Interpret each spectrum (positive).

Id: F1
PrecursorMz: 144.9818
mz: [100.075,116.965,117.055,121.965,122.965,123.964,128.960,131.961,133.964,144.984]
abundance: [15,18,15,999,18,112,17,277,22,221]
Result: Likely inorganic or metal-containing ion. Observed at 9.4 min.

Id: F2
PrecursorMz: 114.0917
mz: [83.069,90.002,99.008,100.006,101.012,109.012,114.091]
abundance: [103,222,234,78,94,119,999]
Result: Best ion formula, uncertain: C6H12NO+. Observed at 9.4 min.

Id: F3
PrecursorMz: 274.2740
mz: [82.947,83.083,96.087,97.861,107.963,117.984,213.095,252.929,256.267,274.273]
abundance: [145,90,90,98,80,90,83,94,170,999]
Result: The ion is C16H36NO2+. This scan alone may not settle the call. Observed at 9.4 min.

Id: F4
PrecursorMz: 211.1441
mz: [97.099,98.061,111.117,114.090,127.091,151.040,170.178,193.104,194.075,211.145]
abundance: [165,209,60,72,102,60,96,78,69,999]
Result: Ion C11H19N2O2+, likely [M+H]+ of C11H18N2O2; structure open. Observed at 9.4 min.

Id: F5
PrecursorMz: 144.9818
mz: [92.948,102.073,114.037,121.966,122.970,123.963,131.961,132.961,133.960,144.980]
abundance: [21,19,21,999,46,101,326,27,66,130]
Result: Likely inorganic or metal-containing ion. Observed at 9.4 min.

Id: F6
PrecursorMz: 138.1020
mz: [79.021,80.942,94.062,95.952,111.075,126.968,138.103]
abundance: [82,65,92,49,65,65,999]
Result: Best ion formula, uncertain: C7H12N3+. This scan alone may not settle the call. Observed at 9.5 min.

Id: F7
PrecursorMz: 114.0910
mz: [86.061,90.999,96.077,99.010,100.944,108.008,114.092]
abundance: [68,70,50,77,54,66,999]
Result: Ion C6H12NO+, likely [M+H]+ of C6H11NO; structure open. Observed at 9.4 min.

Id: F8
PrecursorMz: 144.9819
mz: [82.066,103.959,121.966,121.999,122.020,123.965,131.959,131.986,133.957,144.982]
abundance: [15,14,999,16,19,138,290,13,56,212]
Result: Likely inorganic or metal-containing ion. Observed at 9.4 min.

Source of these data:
MS platform: maXis
Run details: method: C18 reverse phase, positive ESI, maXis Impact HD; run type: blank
Project: HMP cultures full set
